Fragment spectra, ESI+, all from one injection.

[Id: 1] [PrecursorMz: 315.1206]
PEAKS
x=150.0621 y=12
x=149.0598 y=100 (C9H9O2+)
x=105.0347 y=14
ID: Likely Diethylene glycol dibenzoate, O=C(OCCOCCOC(=O)c1ccccc1)c1ccccc1 (C18H18O5, [M+H]+). A better scan would help confirm this. Confidence 0.81. Observed at 733 s.
Structure candidates for C18H18O5 [M+H]+, most likely first: Diethylene glycol dibenzoate, O=C(OCCOCCOC(=O)c1ccccc1)c1ccccc1 (0.81); none of these (0.19)

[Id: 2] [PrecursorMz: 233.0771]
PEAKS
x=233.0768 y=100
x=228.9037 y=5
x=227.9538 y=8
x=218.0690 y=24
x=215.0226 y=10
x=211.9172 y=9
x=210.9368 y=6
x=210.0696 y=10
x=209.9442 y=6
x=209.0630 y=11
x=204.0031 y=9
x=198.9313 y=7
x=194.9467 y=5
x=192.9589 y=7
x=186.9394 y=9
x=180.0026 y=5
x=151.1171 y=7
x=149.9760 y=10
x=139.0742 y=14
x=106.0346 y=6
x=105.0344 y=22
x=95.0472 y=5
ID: Tentative composition C11H14NaO4+. A better scan would help confirm this. Observed at 721 s.

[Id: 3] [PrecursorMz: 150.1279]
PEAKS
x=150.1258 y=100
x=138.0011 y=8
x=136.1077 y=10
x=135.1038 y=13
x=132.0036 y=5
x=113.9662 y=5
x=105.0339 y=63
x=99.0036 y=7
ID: Tentative composition C10H16N+. Observed at 741 s.

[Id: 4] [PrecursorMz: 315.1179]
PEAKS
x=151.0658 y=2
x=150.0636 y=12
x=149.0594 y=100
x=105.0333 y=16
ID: Formula candidates: C13H19N2O7+ (score 0.31, explains 62%). Observed at 757 s.

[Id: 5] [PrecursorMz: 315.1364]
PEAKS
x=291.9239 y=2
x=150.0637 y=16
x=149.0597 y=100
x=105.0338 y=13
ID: Formula candidates: C14H23N2O4S+ (score 0.14, explains 82%). Observed at 750 s.

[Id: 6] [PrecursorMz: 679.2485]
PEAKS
x=643.0460 y=6
x=641.8044 y=6
x=598.1683 y=6
x=479.7353 y=7
x=478.9077 y=7
x=477.8656 y=8
x=466.8116 y=6
x=424.7640 y=12
x=415.8498 y=10
x=404.8126 y=6
x=402.8816 y=7
x=368.1558 y=13
x=366.1425 y=24
x=365.9667 y=6
x=365.1358 y=100
x=365.0544 y=6
x=365.0315 y=7
x=338.1124 y=41 (C18H16N3O4+)
x=337.1044 y=23
x=149.0510 y=6
x=121.1543 y=11
x=105.0303 y=6
ID: Tentative composition C35H35N8O5S+. A better scan would help confirm this. Confidence 0.72. Observed at 718 s.
Structure candidates for C35H34N8O5S [M+H]+, most likely first: [C-]#[N+]C(=Cc1cc2c(s1)-c1ccc(N(C)CCOC(=O)NCc3ccc(COc4nc(N)nc5nc[nH]c45)cc3)cc1C2(C)C)C(=O)OC (0.13); COC(=O)C(C#N)=Cc1cc2c(s1)-c1ccc(N(C)CCOC(=O)NCc3ccc(COc4nc(N)nc5nc[nH]c45)cc3)cc1C2(C)C (0.06); none of these (0.81)

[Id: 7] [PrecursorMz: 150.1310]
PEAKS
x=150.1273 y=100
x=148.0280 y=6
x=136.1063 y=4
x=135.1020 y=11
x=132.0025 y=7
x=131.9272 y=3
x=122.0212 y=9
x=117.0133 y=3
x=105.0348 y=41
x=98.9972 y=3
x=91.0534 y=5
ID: Unknown. Observed at 751 s.

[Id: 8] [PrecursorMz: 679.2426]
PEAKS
x=604.9947 y=6
x=597.8492 y=7
x=596.8295 y=5
x=568.6221 y=12
x=515.0739 y=5
x=503.8389 y=8
x=500.4576 y=9
x=465.7240 y=7
x=414.1888 y=8
x=406.8550 y=5
x=367.1466 y=9
x=366.1369 y=30
x=365.1356 y=100
x=365.0420 y=5
x=364.1240 y=5
x=340.1093 y=6
x=338.1163 y=16
x=337.1058 y=78
x=244.1030 y=6 (C8H14N5O4+)
x=226.9463 y=7
x=127.0381 y=6 (C6H7O3+)
x=105.0328 y=7 (C7H5O+)
ID: Tentative composition C35H35N8O5S+. A better scan would help confirm this. Confidence 0.72. Observed at 753 s.
Structure candidates for C35H34N8O5S [M+H]+, most likely first: [C-]#[N+]C(=Cc1cc2c(s1)-c1ccc(N(C)CCOC(=O)NCc3ccc(COc4nc(N)nc5nc[nH]c45)cc3)cc1C2(C)C)C(=O)OC (0.19); COC(=O)C(C#N)=Cc1cc2c(s1)-c1ccc(N(C)CCOC(=O)NCc3ccc(COc4nc(N)nc5nc[nH]c45)cc3)cc1C2(C)C (0.08); none of these (0.73)

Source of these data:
Mass spectrometer: maXis
Sample: run type: blank
Project: Danone fermentation study
